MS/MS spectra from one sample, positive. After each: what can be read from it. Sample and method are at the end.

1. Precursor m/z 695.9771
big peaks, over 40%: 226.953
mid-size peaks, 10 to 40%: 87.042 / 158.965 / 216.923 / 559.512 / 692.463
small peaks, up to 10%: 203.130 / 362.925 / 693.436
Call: Likely inorganic or metal-containing ion. Confidence 0.80. Eluted at 11.9 min.

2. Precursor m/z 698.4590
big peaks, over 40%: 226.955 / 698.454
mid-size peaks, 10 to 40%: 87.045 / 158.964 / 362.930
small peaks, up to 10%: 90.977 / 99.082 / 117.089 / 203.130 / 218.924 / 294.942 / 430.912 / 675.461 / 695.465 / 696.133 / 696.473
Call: By mass alone: 99.082 C6H11O+, 87.045 C4H7O2+. No confident formula. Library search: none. Eluted at 12.0 min.

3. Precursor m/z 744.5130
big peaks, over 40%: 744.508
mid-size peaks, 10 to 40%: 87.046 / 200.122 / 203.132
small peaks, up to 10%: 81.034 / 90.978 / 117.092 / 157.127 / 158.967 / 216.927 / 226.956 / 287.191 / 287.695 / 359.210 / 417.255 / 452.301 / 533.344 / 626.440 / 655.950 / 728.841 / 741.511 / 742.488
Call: By mass alone: 117.092 C6H13O2+, 81.034 C5H5O+. No confident formula. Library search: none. Eluted at 10.6 min.

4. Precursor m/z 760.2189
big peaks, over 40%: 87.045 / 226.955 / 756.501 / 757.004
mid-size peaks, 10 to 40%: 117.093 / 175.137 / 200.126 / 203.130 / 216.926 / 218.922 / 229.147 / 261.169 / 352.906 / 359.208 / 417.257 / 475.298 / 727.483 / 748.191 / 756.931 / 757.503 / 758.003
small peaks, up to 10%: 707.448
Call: By mass alone: 87.045 C4H7O2+. No confident formula. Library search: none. Eluted at 11.2 min.

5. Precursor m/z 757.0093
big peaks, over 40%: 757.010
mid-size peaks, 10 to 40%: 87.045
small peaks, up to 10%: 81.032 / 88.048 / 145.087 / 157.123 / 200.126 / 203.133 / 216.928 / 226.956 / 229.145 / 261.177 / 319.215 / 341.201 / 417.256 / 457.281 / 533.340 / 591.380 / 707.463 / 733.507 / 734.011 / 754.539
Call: By mass alone: 157.123 C9H17O2+, 145.087 C7H13O3+. No confident formula. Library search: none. Eluted at 10.0 min.

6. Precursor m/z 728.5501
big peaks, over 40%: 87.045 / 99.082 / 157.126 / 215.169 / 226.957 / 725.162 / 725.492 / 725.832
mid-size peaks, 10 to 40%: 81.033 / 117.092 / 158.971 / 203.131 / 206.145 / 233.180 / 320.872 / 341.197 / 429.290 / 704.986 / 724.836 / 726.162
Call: By mass alone: 117.092 C6H13O2+, 87.045 C4H7O2+. No confident formula. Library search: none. Eluted at 10.4 min.

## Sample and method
Organism: Mus musculus
Instrument: maXis
Study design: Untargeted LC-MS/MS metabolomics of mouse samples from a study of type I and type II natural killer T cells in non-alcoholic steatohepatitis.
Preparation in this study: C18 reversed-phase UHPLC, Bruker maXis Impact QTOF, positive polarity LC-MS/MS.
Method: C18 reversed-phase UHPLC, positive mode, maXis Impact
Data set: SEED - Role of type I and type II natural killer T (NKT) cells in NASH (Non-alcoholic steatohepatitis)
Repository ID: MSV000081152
